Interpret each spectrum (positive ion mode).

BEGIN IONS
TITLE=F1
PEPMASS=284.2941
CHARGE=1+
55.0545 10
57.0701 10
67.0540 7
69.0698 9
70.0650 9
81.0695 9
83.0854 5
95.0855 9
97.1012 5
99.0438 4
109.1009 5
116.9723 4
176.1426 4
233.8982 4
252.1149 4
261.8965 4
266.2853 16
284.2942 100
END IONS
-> The ion is C18H38NO+. (p = 1.00). Elutes at 6.7 min.
Assigned peaks: 55.0545: C4H7+; 57.0701: C4H9+; 67.0540: C5H7+; 69.0698: C5H9+; 70.0650: C4H8N+; 81.0695: C6H9+; 83.0854: C6H11+; 95.0855: C7H11+; 97.1012: C7H13+; 109.1009: C8H13+; 284.2942: precursor

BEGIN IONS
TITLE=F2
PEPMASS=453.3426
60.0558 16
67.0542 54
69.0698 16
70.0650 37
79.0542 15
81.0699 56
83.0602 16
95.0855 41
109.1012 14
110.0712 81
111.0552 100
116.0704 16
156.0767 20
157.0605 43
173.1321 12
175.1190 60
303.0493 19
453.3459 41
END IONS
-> Ion formula probably C24H45N4O4+. This ion alone may not settle the call. (p = 0.66). Elutes at 5.2 min.
Assigned peaks: 67.0542: C5H7+; 69.0698: C5H9+; 70.0650: C4H8N+; 79.0542: C6H7+; 81.0699: C6H9+; 83.0602: C4H7N2+; 95.0855: C7H11+; 109.1012: C8H13+; 110.0712: C5H8N3+; 111.0552: C5H7N2O+; 116.0704: C5H10NO2+; 156.0767: C6H10N3O2+; 157.0605: C6H9N2O3+; 173.1321: C13H17+; 175.1190: C6H15N4O2+; 453.3459: precursor

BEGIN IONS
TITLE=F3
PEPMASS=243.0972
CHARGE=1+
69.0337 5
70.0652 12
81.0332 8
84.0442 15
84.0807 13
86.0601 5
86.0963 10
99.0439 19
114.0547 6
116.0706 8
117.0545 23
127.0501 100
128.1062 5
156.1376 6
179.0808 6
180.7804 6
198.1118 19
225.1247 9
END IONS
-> Likely Thymidine, Cc1cn(C2CC(O)C(CO)O2)c(=O)[nH]c1=O (C10H14N2O5, [M+H]+). (p = 0.76). Elutes at 1.6 min.
Possible structures for C10H14N2O5 [M+H]+ (probability): 0.76 Thymidine, Cc1cn(C2CC(O)C(CO)O2)c(=O)[nH]c1=O; 0.04 CC=C1C(=O)NC(=O)N1C1CC(O)C(CO)O1; 0.20 none of these
Assigned peaks: 69.0337: C4H5O+; 70.0652: C4H8N+; 81.0332: C5H5O+; 84.0442: C4H6NO+; 84.0807: C5H10N+; 86.0601: C4H8NO+; 86.0963: C5H12N+; 99.0439: C5H7O2+; 114.0547: C5H8NO2+; 116.0706: C5H10NO2+; 117.0545: C5H9O3+; 127.0501: C5H7N2O2+; 128.1062: C7H14NO+; 179.0808: C9H11N2O2+ loss of CH2O2 + H2O

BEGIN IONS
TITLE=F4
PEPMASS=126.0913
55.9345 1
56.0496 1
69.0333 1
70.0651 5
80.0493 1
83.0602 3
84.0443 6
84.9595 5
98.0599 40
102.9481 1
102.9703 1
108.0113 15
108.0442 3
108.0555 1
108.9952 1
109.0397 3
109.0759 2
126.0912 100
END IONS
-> Ion formula probably C7H12NO+. (p = 0.89). Elutes at 1.1 min.
Assigned peaks: 70.0651: C4H8N+ loss of C3H4O; 84.0443: C4H6NO+ loss of C3H6; 98.0599: C5H8NO+ loss of C2H4; 126.0912: precursor

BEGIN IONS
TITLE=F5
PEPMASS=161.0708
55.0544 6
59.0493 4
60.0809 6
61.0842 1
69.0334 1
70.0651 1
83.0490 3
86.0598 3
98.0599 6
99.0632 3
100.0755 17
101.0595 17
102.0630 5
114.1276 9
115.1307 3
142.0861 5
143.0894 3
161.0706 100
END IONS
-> Small ions: 83.0490 C5H7O+, 69.0334 C4H5O+, 55.0544 C4H7+. Elutes at 1.2 min.

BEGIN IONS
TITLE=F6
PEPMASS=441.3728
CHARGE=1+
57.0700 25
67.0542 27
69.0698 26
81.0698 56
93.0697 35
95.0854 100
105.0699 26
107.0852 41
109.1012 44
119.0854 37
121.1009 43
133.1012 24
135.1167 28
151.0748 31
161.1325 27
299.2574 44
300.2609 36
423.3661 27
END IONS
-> C30H49O2+; most likely C30H48O2 as [M+H]+. No structure assigned. (p = 0.81). Elutes at 7.5 min.
Possible structures for C30H48O2 [M+H]+ (probability): 0.05 Canophyllal, CC1C(=O)CCC2C1(C)CCC1C2(C)CCC2(C)C3CC(C)(C)CCC3(C=O)CCC12C; 0.04 Soyaspongenol C, CC1(C)C=CC2(C)CCC3(C)C(=CCC4C5(C)CCC(O)C(C)(CO)C5CCC43C)C2C1; 0.04 allobetulone, CC1(C)CCC23CCC4(C)C(CCC5C6(C)CCC(=O)C(C)(C)C6CCC54C)C2C1OC3; 0.04 betulone, C=C(C)C1CCC2(CO)CCC3(C)C(CCC4C5(C)CCC(=O)C(C)(C)C5CCC43C)C12; 0.83 none of these
Assigned peaks: 57.0700: C4H9+; 67.0542: C5H7+; 69.0698: C5H9+; 81.0698: C6H9+; 93.0697: C7H9+; 95.0854: C7H11+; 105.0699: C8H9+; 107.0852: C8H11+; 109.1012: C8H13+; 119.0854: C9H11+; 121.1009: C9H13+; 133.1012: C10H13+; 135.1167: C10H15+; 151.0748: C9H11O2+; 161.1325: C12H17+

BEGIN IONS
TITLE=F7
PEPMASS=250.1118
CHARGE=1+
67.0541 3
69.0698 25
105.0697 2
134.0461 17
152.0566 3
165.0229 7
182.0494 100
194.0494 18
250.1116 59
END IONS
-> [M+H]+ of C11H15N5S; best candidate, uncertain: N-(3-methylbut-2-enyl)-2-methylsulfanyl-7H-purin-6-amine, CSc1nc(NCC=C(C)C)c2[nH]cnc2n1. (p = 0.52). Elutes at 5.5 min.
Possible structures for C11H15N5S [M+H]+ (probability): 0.52 N-(3-methylbut-2-enyl)-2-methylsulfanyl-7H-purin-6-amine, CSc1nc(NCC=C(C)C)c2[nH]cnc2n1; 0.48 none of these
Assigned peaks: 69.0698: C5H9+; 134.0461: C5H4N5+; 165.0229: C6H5N4S+ loss of C5H11N; 182.0494: C6H8N5S+ loss of C5H8; 194.0494: C7H8N5S+ loss of C4H8; 250.1116: precursor

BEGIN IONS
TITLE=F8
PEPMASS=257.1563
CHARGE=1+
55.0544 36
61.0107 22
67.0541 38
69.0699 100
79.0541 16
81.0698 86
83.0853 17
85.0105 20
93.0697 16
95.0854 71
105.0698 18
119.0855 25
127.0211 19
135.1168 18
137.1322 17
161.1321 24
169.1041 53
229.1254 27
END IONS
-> Ion formula probably C14H25O2S+. (p = 0.72). Elutes at 5.3 min.
Assigned peaks: 55.0544: C4H7+; 61.0107: C2H5S+; 67.0541: C5H7+; 69.0699: C5H9+; 79.0541: C6H7+; 81.0698: C6H9+; 83.0853: C6H11+; 85.0105: C4H5S+; 93.0697: C7H9+; 95.0854: C7H11+; 105.0698: C8H9+; 119.0855: C9H11+; 127.0211: C6H7OS+; 135.1168: C10H15+; 137.1322: C10H17+; 161.1321: C12H17+ loss of C2H8O2S; 169.1041: C10H17S+ loss of C4H8O2; 229.1254: C12H21O2S+ loss of C2H4

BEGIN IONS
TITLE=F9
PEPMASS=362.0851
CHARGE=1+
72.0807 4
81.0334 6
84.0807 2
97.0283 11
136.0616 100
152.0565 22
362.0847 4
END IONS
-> Ion formula probably C11H17N5O7P+. (p = 0.57). Elutes at 1.1 min.
Possible structures for C11H16N5O7P [M+H]+ (probability): 0.30 COP(=O)(O)OC1C(CO)OC(n2cnc3c(N)ncnc32)C1O; 0.03 COP(=O)(O)OCC1OC(n2cnc3c(N)ncnc32)C(O)C1O; 0.67 none of these
Assigned peaks: 81.0334: C5H5O+; 97.0283: C5H5O2+; 136.0616: C5H6N5+; 152.0565: C5H6N5O+; 362.0847: precursor

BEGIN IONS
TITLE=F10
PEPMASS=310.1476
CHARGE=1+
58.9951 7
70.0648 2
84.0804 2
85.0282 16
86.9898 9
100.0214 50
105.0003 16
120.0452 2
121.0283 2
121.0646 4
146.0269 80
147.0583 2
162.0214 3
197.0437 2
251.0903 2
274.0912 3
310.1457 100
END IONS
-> Small ions: 85.0282 C4H5O2+. Formula candidates: C16H24NO3S+ 0.16. Elutes at 3.8 min.

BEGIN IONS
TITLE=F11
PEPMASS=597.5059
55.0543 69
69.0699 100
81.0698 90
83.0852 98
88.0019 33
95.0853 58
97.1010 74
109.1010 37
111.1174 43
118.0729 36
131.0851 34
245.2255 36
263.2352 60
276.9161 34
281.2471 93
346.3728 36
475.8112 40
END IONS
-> Ion formula probably C36H69O6+. A better scan would help confirm this. (p = 0.87). Elutes at 9.2 min.
Assigned peaks: 55.0543: C4H7+; 69.0699: C5H9+; 81.0698: C6H9+; 83.0852: C6H11+; 95.0853: C7H11+; 97.1010: C7H13+; 109.1010: C8H13+; 111.1174: C8H15+; 131.0851: C10H11+; 245.2255: C18H29+; 281.2471: C18H33O2+

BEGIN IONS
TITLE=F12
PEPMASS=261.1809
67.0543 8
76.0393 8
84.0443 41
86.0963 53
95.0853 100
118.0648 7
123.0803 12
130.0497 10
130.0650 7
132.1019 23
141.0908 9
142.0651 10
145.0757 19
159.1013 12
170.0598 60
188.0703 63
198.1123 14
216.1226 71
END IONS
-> Mass differences fit C2H7N to 216.1226. Small ions: 159.1013 C8H15O3+, 141.0908 C8H13O2+, 132.1019 C6H14NO2+, 130.0497 C5H8NO3+, 123.0803 C8H11O+, 95.0853 C7H11+, 86.0963 C5H12N+, 84.0443 C4H6NO+, 76.0393 C2H6NO2+, 67.0543 C5H7+. Commonly read as 86.0963 (leucine or isoleucine immonium), 84.0443 (glutamate or glutamine fragment), though other structures fit. Elutes at 3.7 min.

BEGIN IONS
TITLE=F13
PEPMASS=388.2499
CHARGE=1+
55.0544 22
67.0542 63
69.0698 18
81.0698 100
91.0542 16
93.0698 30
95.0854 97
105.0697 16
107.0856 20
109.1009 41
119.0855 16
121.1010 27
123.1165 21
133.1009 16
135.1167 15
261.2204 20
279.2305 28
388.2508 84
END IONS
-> Ion formula probably C20H38NO4S+. (p = 0.53). Elutes at 5.2 min.
Assigned peaks: 55.0544: C4H7+; 67.0542: C5H7+; 69.0698: C5H9+; 81.0698: C6H9+; 91.0542: C7H7+; 93.0698: C7H9+; 95.0854: C7H11+; 105.0697: C8H9+; 107.0856: C8H11+; 109.1009: C8H13+; 119.0855: C9H11+; 121.1010: C9H13+; 123.1165: C9H15+; 133.1009: C10H13+; 135.1167: C10H15+; 261.2204: C18H29O+; 279.2305: C18H31O2+; 388.2508: precursor

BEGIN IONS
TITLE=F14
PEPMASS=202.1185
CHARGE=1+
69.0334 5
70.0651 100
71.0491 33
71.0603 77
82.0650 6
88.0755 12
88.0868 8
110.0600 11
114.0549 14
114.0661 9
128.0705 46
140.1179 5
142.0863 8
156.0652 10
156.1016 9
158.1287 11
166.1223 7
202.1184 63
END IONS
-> C8H16N3O3+; most likely C8H15N3O3 as [M+H]+. No structure assigned. (p = 0.88). Elutes at 1.2 min.
Possible structures for C8H15N3O3 [M+H]+ (probability): 0.43 2-Oxo-5-(3,3-dimethylguanidine-1-yl)pentanoic acid, CN(C)C(N)=NCCCC(=O)C(=O)O; 0.18 5-(3,3'-dimethylguanidino)-2-oxopentanoate, CN=C(NC)NCCCC(=O)C(=O)O; 0.39 none of these
Assigned peaks: 69.0334: C4H5O+; 70.0651: C4H8N+; 71.0491: C4H7O+; 71.0603: C3H7N2+; 82.0650: C5H8N+; 88.0755: C4H10NO+; 88.0868: C3H10N3+; 110.0600: C6H8NO+ loss of C2H8N2O2; 114.0549: C5H8NO2+ loss of C3H8N2O; 114.0661: C4H8N3O+ loss of C4H8O2; 128.0705: C6H10NO2+ loss of C2H6N2O; 140.1179: C7H14N3+ loss of CH2O3; 142.0863: C7H12NO2+ loss of CH4N2O; 156.0652: C7H10NO3+ loss of CH6N2; 158.1287: C7H16N3O+ loss of CO2; 202.1184: precursor

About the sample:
Source: Mus musculus
Mass spectrometer: Q Exactive
Preparation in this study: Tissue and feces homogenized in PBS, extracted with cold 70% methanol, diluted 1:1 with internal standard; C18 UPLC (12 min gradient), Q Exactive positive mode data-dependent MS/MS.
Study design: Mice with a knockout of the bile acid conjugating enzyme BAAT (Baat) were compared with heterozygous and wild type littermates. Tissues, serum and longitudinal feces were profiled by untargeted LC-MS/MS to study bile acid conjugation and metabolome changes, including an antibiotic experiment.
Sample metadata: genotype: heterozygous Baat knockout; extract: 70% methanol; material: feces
Data set: BAAT knockout mouse metabolome
Keywords: Mouse, bile acid, BAAT
